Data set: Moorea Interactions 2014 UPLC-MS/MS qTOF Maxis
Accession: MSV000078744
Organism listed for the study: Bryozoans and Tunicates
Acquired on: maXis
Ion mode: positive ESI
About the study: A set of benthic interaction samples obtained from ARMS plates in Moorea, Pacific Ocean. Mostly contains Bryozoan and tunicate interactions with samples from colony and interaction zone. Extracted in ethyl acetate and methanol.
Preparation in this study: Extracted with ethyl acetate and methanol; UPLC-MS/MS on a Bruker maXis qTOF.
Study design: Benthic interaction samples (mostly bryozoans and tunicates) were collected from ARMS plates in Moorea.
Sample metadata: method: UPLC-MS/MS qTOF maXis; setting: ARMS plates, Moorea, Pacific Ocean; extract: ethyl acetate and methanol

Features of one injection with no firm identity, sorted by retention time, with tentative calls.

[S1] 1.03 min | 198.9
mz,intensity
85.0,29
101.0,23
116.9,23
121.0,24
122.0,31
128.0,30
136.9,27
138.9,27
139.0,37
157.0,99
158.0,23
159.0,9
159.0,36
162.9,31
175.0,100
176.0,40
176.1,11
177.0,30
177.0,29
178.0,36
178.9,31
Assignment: Reads as inorganic or metal-containing ion.

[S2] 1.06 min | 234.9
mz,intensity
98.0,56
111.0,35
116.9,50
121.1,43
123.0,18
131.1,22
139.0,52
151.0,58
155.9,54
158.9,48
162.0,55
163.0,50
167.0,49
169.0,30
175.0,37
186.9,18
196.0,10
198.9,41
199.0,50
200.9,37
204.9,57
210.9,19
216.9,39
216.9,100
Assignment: Reads as inorganic or metal-containing ion.

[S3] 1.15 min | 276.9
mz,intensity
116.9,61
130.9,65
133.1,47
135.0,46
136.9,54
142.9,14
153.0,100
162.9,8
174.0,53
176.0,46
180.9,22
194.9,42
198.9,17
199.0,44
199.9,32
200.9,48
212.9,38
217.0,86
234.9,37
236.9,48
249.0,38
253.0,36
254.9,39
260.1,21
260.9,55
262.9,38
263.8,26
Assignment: Reads as inorganic or metal-containing ion.

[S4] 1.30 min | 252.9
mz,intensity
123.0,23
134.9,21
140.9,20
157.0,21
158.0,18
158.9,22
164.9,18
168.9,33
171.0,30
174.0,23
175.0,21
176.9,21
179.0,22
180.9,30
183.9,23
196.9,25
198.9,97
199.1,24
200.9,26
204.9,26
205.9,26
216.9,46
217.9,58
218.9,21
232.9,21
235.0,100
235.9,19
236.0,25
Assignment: Reads as inorganic or metal-containing ion.

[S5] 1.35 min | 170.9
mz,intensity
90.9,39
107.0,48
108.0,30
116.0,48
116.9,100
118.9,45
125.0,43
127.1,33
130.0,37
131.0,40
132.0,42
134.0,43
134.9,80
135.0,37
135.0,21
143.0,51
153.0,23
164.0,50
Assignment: Reads as inorganic or metal-containing ion.

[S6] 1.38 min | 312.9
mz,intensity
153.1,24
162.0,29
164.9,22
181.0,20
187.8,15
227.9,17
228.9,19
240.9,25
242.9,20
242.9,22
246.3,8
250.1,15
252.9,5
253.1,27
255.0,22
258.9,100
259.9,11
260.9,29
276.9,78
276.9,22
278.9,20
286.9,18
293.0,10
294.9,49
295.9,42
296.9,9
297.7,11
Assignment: Reads as inorganic or metal-containing ion.

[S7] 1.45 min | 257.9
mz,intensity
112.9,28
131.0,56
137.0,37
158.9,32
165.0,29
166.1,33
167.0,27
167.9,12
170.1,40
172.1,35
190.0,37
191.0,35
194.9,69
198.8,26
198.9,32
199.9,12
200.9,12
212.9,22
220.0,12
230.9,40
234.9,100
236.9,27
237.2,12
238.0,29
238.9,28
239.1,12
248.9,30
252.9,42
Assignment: Reads as inorganic or metal-containing ion.

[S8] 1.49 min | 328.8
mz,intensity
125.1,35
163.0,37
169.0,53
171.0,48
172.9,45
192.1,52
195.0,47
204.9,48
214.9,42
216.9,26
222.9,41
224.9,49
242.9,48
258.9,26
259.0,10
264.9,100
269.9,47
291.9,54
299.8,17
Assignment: Reads as inorganic or metal-containing ion.
